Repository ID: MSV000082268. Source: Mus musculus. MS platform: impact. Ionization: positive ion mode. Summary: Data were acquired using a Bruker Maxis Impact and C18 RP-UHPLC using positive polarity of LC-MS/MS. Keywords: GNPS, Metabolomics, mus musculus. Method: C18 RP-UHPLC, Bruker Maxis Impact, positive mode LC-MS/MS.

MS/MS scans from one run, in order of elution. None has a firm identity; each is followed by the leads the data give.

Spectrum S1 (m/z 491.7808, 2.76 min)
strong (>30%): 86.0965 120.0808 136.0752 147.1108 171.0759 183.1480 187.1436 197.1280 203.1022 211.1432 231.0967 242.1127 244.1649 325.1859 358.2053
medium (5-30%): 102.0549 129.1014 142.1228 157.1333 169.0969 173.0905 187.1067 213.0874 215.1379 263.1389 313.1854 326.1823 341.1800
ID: Small ions: 171.0759 C7H11N2O3+, 169.0969 C8H13N2O2+, 157.1333 C8H17N2O+, 142.1228 C8H16NO+, 136.0752 C8H10NO+, 102.0549 C4H8NO2+, 86.0965 C5H12N+. Often a marker: 136.0752 (tyrosine immonium), 86.0965 (leucine or isoleucine immonium); isomers are possible. No formula scored well. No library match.

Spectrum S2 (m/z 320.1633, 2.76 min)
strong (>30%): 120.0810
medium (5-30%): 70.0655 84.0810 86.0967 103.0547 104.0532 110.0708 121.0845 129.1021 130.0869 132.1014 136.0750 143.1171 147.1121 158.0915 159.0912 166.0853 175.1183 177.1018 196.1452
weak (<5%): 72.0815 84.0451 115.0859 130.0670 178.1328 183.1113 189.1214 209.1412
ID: Likely formula C13H25N3O4S ([M+H]+, ion C13H26N3O4S+). A better scan would help confirm this.
Annotated peaks: 177.1018 C10H13N2O+; 166.0853 C9H12NO2+; 159.0912 C10H11N2+; 158.0915 C6H12N3O2+; 143.1171 C7H15N2O+; 136.0750 C8H10NO+; 132.1014 C6H14NO2+; 130.0869 C6H12NO2+; 115.0859 C5H11N2O+; 110.0708 C5H8N3+; 104.0532 C4H10NS+; 103.0547 C8H7+; 86.0967 C5H12N+; 84.0810 C5H10N+; 84.0451 C4H6NO+; 70.0655 C4H8N+

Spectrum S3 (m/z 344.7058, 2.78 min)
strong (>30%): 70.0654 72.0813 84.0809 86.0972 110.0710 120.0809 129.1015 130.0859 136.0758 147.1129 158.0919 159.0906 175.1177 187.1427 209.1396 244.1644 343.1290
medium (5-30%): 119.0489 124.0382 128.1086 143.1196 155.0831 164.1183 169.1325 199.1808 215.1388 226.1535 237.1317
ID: Small ions: 136.0758 C8H10NO+, 130.0859 C6H12NO2+, 110.0710 C5H8N3+, 84.0809 C5H10N+, 72.0813 C4H10N+, 70.0654 C4H8N+. Often a marker: 136.0758 (tyrosine immonium), 110.0710 (histidine immonium), 84.0809 (lysine or pipecolate immonium); isomers are possible. No formula scored well. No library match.

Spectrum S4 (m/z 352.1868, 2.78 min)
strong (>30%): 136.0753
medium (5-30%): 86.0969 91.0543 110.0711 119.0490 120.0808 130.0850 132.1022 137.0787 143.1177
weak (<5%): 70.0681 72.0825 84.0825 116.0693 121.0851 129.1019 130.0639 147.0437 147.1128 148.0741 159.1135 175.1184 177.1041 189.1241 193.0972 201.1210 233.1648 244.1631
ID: [M+H]+ of C17H25N3O5; a weak lead is Tyr-Gly-Leu, CC(C)CC(NC(=O)CNC(=O)C(N)Cc1ccc(O)cc1)C(=O)O or something close to it.
Candidates for C17H25N3O5 [M+H]+, with the chance of each: Tyr-Gly-Leu, CC(C)CC(NC(=O)CNC(=O)C(N)Cc1ccc(O)cc1)C(=O)O: 0.24; Tyr-Gly-Ile, CCC(C)C(NC(=O)CNC(=O)C(N)Cc1ccc(O)cc1)C(=O)O: 0.07; not listed: 0.69
Annotated peaks: 193.0972 C10H13N2O2+; 143.1177 C7H15N2O+; 136.0753 C8H10NO+; 132.1022 C6H14NO2+; 130.0850 C6H12NO2+; 119.0490 C8H7O+; 110.0711 C5H8N3+; 91.0543 C7H7+; 86.0969 C5H12N+

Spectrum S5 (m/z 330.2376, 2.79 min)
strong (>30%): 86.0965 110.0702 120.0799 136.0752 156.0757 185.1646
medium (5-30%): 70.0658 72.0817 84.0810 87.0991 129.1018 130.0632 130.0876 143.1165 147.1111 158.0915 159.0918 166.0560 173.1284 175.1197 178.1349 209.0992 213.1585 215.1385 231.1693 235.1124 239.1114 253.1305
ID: Tentative composition C16H32N3O4+.
Candidates for C16H31N3O4 [M+H]+, with the chance of each: Leu-Val-Val, CC(C)CC(N)C(=O)NC(C(=O)NC(C(=O)O)C(C)C)C(C)C: 0.23; Val-Ile-Val, CCC(C)C(NC(=O)C(N)C(C)C)C(=O)NC(C(=O)O)C(C)C: 0.08; Ile-Val-Val, CCC(C)C(N)C(=O)NC(C(=O)NC(C(=O)O)C(C)C)C(C)C: 0.06; Val-Leu-Val, CC(C)CC(NC(=O)C(N)C(C)C)C(=O)NC(C(=O)O)C(C)C: 0.03; not listed: 0.60
Annotated peaks: 231.1693 C11H23N2O3+ (loss of C5H9NO); 215.1385 C10H19N2O3+; 213.1585 C11H21N2O2+; 185.1646 C10H21N2O+; 173.1284 C8H17N2O2+; 159.0918 C10H11N2+; 158.0915 C6H12N3O2+; 156.0757 C6H10N3O2+; 143.1165 C7H15N2O+; 136.0752 C8H10NO+; 110.0702 C5H8N3+; 86.0965 C5H12N+; 84.0810 C5H10N+; 70.0658 C4H8N+

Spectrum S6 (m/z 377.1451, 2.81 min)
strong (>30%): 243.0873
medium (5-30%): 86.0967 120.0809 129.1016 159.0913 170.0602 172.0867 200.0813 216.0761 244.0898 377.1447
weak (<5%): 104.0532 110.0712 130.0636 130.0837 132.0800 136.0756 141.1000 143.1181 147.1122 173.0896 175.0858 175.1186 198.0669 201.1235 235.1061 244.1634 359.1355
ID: Likely Riboflavin, Cc1cc2nc3c(=O)[nH]c(=O)nc-3n(CC(O)C(O)C(O)CO)c2cc1C (C17H20N4O6, [M+H]+).
Candidates for C17H20N4O6 [M+H]+, with the chance of each: Riboflavin, Cc1cc2nc3c(=O)[nH]c(=O)nc-3n(CC(O)C(O)C(O)CO)c2cc1C: 0.90; not listed: 0.10
Annotated peaks: 377.1447 C17H21N4O6+ (precursor); 359.1355 C17H19N4O5+ (loss of H2O); 243.0873 C12H11N4O2+ from *n1c2nc(=O)[nH]c(=O)c-2nc2cc(C)c(C)cc21; 216.0761 C11H10N3O2+; 200.0813 C11H10N3O+; 172.0867 C10H10N3+; 170.0602 C11H8NO+; 159.0913 C10H11N2+; 110.0712 C5H8N3+; 86.0967 C5H12N+

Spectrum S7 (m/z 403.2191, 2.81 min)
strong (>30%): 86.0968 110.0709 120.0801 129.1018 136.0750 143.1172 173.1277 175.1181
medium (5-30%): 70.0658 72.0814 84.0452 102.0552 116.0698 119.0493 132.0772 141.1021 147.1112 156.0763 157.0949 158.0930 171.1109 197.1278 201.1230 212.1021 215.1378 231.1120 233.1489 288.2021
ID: Tentative composition C17H31N4O7+. A better scan would help confirm this.
Annotated peaks: 233.1489 C10H21N2O4+; 215.1378 C10H19N2O3+; 212.1021 C9H14N3O3+; 201.1230 C9H17N2O3+; 197.1278 C10H17N2O2+; 175.1181 C6H15N4O2+; 173.1277 C8H17N2O2+; 156.0763 C6H10N3O2+; 143.1172 C7H15N2O+; 141.1021 C7H13N2O+; 136.0750 C8H10NO+; 132.0772 C4H10N3O2+; 119.0493 C8H7O+; 116.0698 C5H10NO2+; 110.0709 C5H8N3+; 102.0552 C4H8NO2+; 86.0968 C5H12N+; 84.0452 C4H6NO+; 72.0814 C4H10N+; 70.0658 C4H8N+

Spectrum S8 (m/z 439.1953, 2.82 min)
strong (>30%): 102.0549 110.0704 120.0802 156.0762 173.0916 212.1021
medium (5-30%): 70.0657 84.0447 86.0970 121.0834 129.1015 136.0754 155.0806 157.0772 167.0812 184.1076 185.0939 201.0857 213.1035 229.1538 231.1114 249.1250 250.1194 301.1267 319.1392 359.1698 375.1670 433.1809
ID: Small ions: 173.0916 C7H13N2O3+, 167.0812 C8H11N2O2+, 156.0762 C6H10N3O2+, 136.0754 C8H10NO+, 110.0704 C5H8N3+, 102.0549 C4H8NO2+, 86.0970 C5H12N+, 84.0447 C4H6NO+, 70.0657 C4H8N+. Often a marker: 136.0754 (tyrosine immonium), 110.0704 (histidine immonium); isomers are possible. No formula scored well. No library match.

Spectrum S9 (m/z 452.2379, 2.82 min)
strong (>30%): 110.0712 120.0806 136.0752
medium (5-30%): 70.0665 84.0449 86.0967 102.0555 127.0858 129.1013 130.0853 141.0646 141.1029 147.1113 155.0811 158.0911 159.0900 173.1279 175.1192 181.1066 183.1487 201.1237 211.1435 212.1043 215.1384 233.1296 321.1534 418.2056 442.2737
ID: Small ions: 155.0811 C7H11N2O2+, 102.0555 C4H8NO2+, 86.0967 C5H12N+, 84.0449 C4H6NO+. Often a marker: 86.0967 (leucine or isoleucine immonium); isomers are possible. No formula scored well. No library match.

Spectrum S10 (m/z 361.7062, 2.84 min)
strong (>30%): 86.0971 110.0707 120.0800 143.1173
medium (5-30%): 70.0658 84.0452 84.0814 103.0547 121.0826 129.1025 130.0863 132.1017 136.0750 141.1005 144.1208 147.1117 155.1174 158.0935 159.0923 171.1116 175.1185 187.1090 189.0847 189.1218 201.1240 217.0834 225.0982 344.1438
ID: Small ions: 155.1174 C8H15N2O+, 132.1017 C6H14NO2+, 130.0863 C6H12NO2+, 110.0707 C5H8N3+, 103.0547 C8H7+. Often a marker: 110.0707 (histidine immonium); isomers are possible. No formula scored well. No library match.

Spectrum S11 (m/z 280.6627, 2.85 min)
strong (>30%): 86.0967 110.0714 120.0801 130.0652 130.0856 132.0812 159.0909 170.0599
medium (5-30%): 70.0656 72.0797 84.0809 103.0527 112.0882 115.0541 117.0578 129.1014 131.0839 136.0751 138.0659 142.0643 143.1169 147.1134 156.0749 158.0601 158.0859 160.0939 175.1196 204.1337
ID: Small ions: 70.0656 C4H8N+. No formula scored well. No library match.

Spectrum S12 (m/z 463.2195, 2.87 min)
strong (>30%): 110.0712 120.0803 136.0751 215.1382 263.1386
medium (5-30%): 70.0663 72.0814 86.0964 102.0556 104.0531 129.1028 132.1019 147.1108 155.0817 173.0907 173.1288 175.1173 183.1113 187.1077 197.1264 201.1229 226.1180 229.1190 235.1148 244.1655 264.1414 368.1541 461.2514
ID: Likely formula C22H30N4O7 ([M+H]+, ion C22H31N4O7+).
Candidates for C22H30N4O7 [M+H]+, with the chance of each: CC(NC(=O)C(N)CCC(=O)O)C(=O)N1CCCC1C(=O)NC(Cc1ccccc1)C(=O)O (in silico): 0.15; CC(N)C(=O)NC(CCC(=O)O)C(=O)N1CCCC1C(=O)NC(Cc1ccccc1)C(=O)O (in silico): 0.03; not listed: 0.82
Annotated peaks: 263.1386 C14H19N2O3+; 244.1655 C11H22N3O3+; 226.1180 C10H16N3O3+; 215.1382 C10H19N2O3+; 201.1229 C9H17N2O3+; 187.1077 C8H15N2O3+; 173.1288 C8H17N2O2+; 173.0907 C7H13N2O3+; 155.0817 C7H11N2O2+; 136.0751 C8H10NO+; 132.1019 C6H14NO2+; 110.0712 C5H8N3+; 102.0556 C4H8NO2+; 86.0964 C5H12N+; 72.0814 C4H10N+

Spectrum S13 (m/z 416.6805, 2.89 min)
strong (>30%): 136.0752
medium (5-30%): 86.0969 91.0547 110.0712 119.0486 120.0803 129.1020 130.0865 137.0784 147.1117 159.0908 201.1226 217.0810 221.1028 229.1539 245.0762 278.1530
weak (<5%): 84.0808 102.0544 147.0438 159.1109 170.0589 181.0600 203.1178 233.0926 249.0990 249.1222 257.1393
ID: Small ions: 159.0908 C10H11N2+, 136.0752 C8H10NO+, 130.0865 C6H12NO2+, 91.0547 C7H7+, 86.0969 C5H12N+. Often a marker: 136.0752 (tyrosine immonium); isomers are possible. No formula scored well. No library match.

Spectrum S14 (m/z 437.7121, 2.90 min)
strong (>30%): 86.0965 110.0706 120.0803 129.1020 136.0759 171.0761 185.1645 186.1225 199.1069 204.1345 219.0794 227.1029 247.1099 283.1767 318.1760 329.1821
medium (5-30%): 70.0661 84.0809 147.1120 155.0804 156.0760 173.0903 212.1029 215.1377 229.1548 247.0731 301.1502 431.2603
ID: Small ions: 171.0761 C7H11N2O3+, 156.0760 C6H10N3O2+, 136.0759 C8H10NO+, 110.0706 C5H8N3+, 86.0965 C5H12N+, 84.0809 C5H10N+. Often a marker: 136.0759 (tyrosine immonium), 110.0706 (histidine immonium), 86.0965 (leucine or isoleucine immonium); isomers are possible. No formula scored well. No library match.

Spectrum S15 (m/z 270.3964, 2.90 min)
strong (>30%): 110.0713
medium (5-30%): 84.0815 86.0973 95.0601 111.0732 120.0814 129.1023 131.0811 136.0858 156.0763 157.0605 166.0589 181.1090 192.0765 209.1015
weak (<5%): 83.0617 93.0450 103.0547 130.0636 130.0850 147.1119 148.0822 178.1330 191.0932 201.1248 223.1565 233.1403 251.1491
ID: No formula scored well. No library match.

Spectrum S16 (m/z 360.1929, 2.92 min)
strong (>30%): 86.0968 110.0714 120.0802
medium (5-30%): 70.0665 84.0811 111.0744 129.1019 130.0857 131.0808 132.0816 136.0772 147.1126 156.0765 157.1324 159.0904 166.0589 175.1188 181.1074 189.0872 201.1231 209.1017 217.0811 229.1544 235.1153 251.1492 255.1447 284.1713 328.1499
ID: Tentative composition C16H30N3O4S+. A better scan would help confirm this.
Candidates for C16H29N3O4S [M+H]+, with the chance of each: Met-Pro-Ile, CCC(C)C(NC(=O)C1CCCN1C(=O)C(N)CCSC)C(=O)O: 0.16; Met-Pro-Leu, CSCCC(N)C(=O)N1CCCC1C(=O)NC(CC(C)C)C(=O)O: 0.13; not listed: 0.71
Annotated peaks: 284.1713 C14H24N2O4+•; 235.1153 C14H19OS+; 229.1544 C11H21N2O3+; 201.1231 C9H17N2O3+; 189.0872 C7H13N2O4+; 159.0904 C10H11N2+; 157.1324 C8H17N2O+; 156.0765 C6H10N3O2+; 131.0808 C5H11N2O2+; 130.0857 C6H12NO2+; 110.0714 C5H8N3+; 86.0968 C5H12N+; 84.0811 C5H10N+

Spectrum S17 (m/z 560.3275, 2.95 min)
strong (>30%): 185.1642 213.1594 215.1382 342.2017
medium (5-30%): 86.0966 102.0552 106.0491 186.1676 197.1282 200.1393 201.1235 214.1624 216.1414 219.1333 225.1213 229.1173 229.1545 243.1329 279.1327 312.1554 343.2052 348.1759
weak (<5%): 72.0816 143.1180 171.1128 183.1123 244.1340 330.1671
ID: [M+H]+ of C25H45N5O9; a weak lead is CCC(C)C(NC(=O)C(NC(=O)C(CC(C)C)NC(=O)C(N)CCC(=O)O)C(C)C)C(=O)NC(CO)C(=O)O or something close to it.
Annotated peaks: 348.1759 C14H26N3O7+; 342.2017 C16H28N3O5+; 312.1554 C14H22N3O5+; 279.1327 C14H19N2O4+; 243.1329 C11H19N2O4+; 229.1545 C11H21N2O3+; 229.1173 C10H17N2O4+; 219.1333 C9H19N2O4+; 215.1382 C10H19N2O3+; 213.1594 C11H21N2O2+; 201.1235 C9H17N2O3+; 200.1393 C9H18N3O2+; 197.1282 C10H17N2O2+; 185.1642 C10H21N2O+; 183.1123 C9H15N2O2+; 171.1128 C8H15N2O2+; 143.1180 C7H15N2O+; 106.0491 C3H8NO3+; 102.0552 C4H8NO2+; 86.0966 C5H12N+

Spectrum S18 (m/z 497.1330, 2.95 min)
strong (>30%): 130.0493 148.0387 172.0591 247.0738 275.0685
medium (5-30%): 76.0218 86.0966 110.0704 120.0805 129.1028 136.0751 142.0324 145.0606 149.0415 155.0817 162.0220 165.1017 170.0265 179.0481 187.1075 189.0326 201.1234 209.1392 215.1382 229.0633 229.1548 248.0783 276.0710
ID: Likely formula C20H24N4O9S ([M+H]+, ion C20H25N4O9S+).
Candidates for C20H24N4O9S [M+H]+, with the chance of each: CC(=O)NC(CCC(=O)NC(CSC(=O)c1ccccc1NC=O)C(=O)NCC(=O)O)C(=O)O (in silico): 0.10; not listed: 0.90
Annotated peaks: 215.1382 C10H19N2O3+; 209.1392 C10H17N4O+; 201.1234 C9H17N2O3+; 187.1075 C8H15N2O3+; 172.0591 C7H10NO4+; 170.0265 C7H8NO2S+; 165.1017 C9H13N2O+; 162.0220 C5H8NO3S+; 155.0817 C7H11N2O2+; 148.0387 C8H6NO2+; 145.0606 C5H9N2O3+; 142.0324 C6H8NOS+; 136.0751 C8H10NO+; 130.0493 C5H8NO3+; 110.0704 C5H8N3+; 86.0966 C5H12N+; 76.0218 C2H6NS+

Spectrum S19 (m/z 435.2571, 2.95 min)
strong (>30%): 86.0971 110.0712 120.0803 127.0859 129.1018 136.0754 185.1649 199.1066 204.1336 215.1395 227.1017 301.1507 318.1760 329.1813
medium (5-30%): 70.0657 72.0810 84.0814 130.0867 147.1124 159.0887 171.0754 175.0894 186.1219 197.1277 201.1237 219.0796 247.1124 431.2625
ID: Small ions: 171.0754 C7H11N2O3+, 136.0754 C8H10NO+, 130.0867 C6H12NO2+, 72.0810 C4H10N+, 70.0657 C4H8N+. Often a marker: 136.0754 (tyrosine immonium), 70.0657 (proline immonium); isomers are possible. No formula scored well. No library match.
